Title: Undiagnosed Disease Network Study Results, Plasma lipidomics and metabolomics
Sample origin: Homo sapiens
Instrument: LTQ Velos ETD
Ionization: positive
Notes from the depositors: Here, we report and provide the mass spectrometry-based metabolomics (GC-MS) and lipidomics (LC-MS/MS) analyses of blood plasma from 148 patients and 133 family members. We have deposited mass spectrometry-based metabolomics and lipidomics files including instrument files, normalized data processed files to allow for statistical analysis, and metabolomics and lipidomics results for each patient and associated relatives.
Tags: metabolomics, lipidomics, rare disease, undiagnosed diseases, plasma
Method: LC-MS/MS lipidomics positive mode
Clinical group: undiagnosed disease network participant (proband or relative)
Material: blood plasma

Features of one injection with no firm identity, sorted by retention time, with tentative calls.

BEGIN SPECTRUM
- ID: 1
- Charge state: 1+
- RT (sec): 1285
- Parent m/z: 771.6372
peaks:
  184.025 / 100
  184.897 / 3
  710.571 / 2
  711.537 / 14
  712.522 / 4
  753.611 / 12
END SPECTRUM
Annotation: A weak lead: SM 39:2;O2, C44H87N2O6P, [M+H]+. This scan alone may not settle the call. (p = 0.56)

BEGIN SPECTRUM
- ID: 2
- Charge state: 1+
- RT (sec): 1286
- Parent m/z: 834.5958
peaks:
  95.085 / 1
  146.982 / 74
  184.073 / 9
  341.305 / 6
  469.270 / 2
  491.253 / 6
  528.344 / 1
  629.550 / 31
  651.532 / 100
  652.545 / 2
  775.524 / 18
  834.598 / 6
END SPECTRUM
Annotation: Ion formula probably C46H86NNaO8P+. (p = 0.59).
Assigned peaks: 834.598 = C46H86NNaO8P+ (precursor) | 775.524 = C43H77NaO8P+ | 491.253 = C25H41NaO6P+ | 341.305 = C21H41O3+ | 146.982 = C2H5NaO4P+

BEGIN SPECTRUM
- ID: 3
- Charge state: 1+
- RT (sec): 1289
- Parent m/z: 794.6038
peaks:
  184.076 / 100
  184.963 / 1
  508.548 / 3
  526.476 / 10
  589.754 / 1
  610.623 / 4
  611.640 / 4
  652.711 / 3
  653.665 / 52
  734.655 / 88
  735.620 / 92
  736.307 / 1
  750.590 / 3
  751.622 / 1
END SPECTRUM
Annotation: Likely the lipid PC O-38:5 (C46H84NO7P, [M+H]+).

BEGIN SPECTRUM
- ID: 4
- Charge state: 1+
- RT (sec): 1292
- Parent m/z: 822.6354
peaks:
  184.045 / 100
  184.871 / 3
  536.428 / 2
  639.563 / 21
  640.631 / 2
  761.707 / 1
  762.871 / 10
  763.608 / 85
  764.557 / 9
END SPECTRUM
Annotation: Ion formula probably C48H89NO7P+. This scan alone may not settle the call.

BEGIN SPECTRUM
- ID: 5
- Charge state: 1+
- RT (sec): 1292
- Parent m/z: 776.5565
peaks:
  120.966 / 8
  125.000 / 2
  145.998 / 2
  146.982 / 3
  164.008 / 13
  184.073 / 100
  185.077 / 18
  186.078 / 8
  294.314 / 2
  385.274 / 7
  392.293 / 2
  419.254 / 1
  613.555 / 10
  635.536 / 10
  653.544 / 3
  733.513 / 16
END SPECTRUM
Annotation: Composition C45H79NO7P+; not identified further. This scan alone may not settle the call. (p = 0.97).
Assigned peaks: 733.513 = C43H74O7P+ | 613.555 = C41H73O3+ | 385.274 = C25H37O3+ | 184.073 = C5H15NO4P+

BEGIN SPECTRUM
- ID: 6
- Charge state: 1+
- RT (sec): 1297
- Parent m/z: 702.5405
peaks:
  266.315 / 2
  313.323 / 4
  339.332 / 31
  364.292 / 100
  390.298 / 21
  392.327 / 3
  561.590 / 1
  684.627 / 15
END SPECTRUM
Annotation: Ion formula probably C39H77NO7P+. This scan alone may not settle the call.

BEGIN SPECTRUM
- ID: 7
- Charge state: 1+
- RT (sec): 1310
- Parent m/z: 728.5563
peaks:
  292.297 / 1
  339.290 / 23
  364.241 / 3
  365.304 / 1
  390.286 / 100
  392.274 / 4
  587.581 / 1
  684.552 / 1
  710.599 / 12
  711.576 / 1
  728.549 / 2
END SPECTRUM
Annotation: Composition C41H79NO7P+; not identified further.

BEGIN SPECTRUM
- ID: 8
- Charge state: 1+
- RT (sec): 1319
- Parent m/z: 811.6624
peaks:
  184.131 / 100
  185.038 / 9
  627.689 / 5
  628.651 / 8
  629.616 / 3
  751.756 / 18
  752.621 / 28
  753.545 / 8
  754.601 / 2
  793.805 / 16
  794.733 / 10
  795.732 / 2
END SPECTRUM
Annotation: Ion formula probably C47H92N2O6P+. This scan alone may not settle the call. Much of the strong signal is not assigned to this ion.

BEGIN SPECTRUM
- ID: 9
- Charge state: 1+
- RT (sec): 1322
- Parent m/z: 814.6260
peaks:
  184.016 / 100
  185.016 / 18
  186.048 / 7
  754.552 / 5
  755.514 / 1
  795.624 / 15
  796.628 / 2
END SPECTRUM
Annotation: Ion formula probably C46H89NO8P+. This scan alone may not settle the call. (p = 0.70).
Assigned peaks: 184.016 = C7H7NO3P+

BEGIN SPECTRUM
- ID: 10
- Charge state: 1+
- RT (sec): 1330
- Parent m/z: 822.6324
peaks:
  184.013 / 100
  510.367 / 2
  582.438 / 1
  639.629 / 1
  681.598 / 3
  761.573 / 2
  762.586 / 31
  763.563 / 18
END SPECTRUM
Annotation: Ion formula probably C48H89NO7P+. This scan alone may not settle the call. (p = 0.71).
Assigned peaks: 763.563 = C45H80O7P+

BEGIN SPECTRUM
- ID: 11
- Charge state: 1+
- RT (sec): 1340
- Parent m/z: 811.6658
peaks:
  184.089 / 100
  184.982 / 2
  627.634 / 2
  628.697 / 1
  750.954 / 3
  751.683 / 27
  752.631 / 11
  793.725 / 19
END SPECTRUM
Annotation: Likely the lipid SM 42:3;O2 (C47H91N2O6P, [M+H]+). This scan alone may not settle the call. (p = 0.85).
Assigned peaks: 752.631 = C45H87NO5P+

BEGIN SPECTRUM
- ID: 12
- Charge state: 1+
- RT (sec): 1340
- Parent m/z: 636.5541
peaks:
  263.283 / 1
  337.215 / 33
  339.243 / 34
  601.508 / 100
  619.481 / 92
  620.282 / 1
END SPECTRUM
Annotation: Ion formula probably C39H74NO5+.

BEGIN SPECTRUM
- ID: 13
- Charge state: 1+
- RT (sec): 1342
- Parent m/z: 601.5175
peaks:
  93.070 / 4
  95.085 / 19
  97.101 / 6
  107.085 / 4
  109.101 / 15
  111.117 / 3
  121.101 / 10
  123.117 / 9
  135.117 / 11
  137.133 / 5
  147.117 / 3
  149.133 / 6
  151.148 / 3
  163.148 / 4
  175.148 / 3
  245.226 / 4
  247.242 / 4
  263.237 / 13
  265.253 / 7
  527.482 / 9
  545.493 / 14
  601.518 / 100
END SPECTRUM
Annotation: Ion formula probably C39H69O4+. (p = 0.85).
Assigned peaks: 601.518 = C39H69O4+ (precursor) | 545.493 = C36H65O3+ | 527.482 = C36H63O2+ | 265.253 = C18H33O+ | 263.237 = C18H31O+ | 247.242 = C18H31+ | 245.226 = C18H29+ | 175.148 = C13H19+ | 163.148 = C12H19+ | 151.148 = C11H19+ | 149.133 = C11H17+ | 147.117 = C11H15+ | 137.133 = C10H17+ | 135.117 = C10H15+ | 123.117 = C9H15+ | 121.101 = C9H13+ | 111.117 = C8H15+ | 109.101 = C8H13+ | 107.085 = C8H11+ | 97.101 = C7H13+ | 95.085 = C7H11+ | 93.070 = C7H9+

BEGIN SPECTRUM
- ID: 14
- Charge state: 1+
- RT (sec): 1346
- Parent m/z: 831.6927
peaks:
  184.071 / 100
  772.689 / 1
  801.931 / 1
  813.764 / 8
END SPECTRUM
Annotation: Ion formula probably C47H96N2O7P+.

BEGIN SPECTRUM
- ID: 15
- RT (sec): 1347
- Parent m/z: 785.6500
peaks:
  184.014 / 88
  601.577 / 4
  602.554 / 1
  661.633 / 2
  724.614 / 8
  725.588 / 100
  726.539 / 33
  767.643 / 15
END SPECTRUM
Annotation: Ion formula probably C45H90N2O6P+.
